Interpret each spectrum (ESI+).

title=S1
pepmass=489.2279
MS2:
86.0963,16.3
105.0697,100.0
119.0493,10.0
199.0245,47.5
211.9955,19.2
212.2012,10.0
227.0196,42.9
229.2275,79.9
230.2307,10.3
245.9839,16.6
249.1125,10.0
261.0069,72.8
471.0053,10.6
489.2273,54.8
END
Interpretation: Low-mass fragments fit 105.0697 C8H9+, 86.0963 C5H12N+. Formula: undetermined. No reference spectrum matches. RT 9.1 min.

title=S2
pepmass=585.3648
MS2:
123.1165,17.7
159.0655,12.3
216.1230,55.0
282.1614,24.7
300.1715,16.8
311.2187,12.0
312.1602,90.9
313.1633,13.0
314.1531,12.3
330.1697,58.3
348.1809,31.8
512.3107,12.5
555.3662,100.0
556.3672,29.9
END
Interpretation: Low-mass fragments fit 123.1165 C9H15+. Formula: undetermined. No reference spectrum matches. RT 9.2 min.

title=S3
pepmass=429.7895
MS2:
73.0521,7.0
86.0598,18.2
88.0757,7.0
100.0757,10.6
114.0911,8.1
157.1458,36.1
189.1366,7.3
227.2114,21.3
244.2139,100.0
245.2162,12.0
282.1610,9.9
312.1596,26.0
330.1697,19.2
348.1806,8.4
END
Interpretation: Low-mass fragments fit 114.0911 C6H12NO+, 100.0757 C5H10NO+, 88.0757 C4H10NO+, 86.0598 C4H8NO+. Formula: undetermined. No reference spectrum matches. RT 9.2 min.

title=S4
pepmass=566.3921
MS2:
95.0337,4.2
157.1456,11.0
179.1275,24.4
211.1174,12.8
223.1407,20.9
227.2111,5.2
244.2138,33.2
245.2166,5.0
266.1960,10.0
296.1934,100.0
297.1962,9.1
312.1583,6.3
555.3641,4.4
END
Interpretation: Formula: undetermined. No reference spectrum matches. RT 9.2 min.

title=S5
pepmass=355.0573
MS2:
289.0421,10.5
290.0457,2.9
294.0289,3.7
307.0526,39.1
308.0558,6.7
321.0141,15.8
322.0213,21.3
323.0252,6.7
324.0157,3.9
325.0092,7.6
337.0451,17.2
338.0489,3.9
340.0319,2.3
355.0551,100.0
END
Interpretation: Mass differences fit H2O to 337.0451, CH4S to 307.0526. Candidate ion formulas, none certain: C12H16N2NaO7S+ (82% of fragment height); C18H15N2O2S2+ (71% of fragment height). The first would be C12H16N2O7S as [M+Na]+. Under C12H16N2NaO7S+: fragment formulas: 337.0451 C12H14N2NaO6S+, 325.0092 C10H10N2NaO7S+, 324.0157 C11H11NNaO7S+, 307.0526 C11H12N2NaO7+. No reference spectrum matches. RT 9.2 min.

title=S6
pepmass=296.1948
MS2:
95.0340,21.7
108.0421,21.7 [C4H7NNaO+]
110.0577,7.4 [C4H9NNaO+]
122.0577,17.2 [C5H9NNaO+]
150.0887,7.2 [C7H13NNaO+]
179.1280,100.0
180.1318,10.9
211.1177,59.6
212.1211,5.5
223.1414,81.2 [C10H20N2NaO2+]
224.1451,8.1
266.1966,38.9
267.1995,5.5
296.1943,50.8 [C13H27N3NaO3+ precursor]
END
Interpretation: [M+Na]+ of C13H27N3O3, probably Fragin, CCCCCCCC(=O)NCC(C(C)C)[N+]([O-])=NO. Another ion of the same compound would help confirm this. RT 9.3 min.

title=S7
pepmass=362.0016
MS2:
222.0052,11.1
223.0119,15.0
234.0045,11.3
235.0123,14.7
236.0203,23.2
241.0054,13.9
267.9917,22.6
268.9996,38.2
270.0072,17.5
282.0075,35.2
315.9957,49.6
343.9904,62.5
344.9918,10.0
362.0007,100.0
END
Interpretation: Likely metal adduct ion. RT 9.4 min.

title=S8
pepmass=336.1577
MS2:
81.0697,6.0 [C6H9+]
123.1166,12.3 [C9H15+]
124.1120,49.0 [C8H14N+]
125.1156,4.0
136.0524,100.0 [C5H11ClNO+]
137.0560,4.1
138.0498,17.9
162.0674,4.8 [C7H13ClNO+]
242.1384,6.6 [C12H20NO4+]
336.1568,46.4 [C15H27ClNO5+ precursor]
END
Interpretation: Best ion formula, uncertain: C15H27ClNO5+. RT 9.5 min.
Possible structures for C15H26ClNO5 [M+H]+ (probability): CC1(C)CC(OC(=O)CCC(=O)O)CC(C)(C)N1OCCCl (in silico) 0.15; something else 0.85

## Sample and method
Species: Burkholderia
Instrument: impact
Genotype: hmgA variant
Medium: LB
Extract: ethyl acetate
Strain: Burkholderia cenocepacia K56-2
Project: Burkholderia trimethoprim LB
Repository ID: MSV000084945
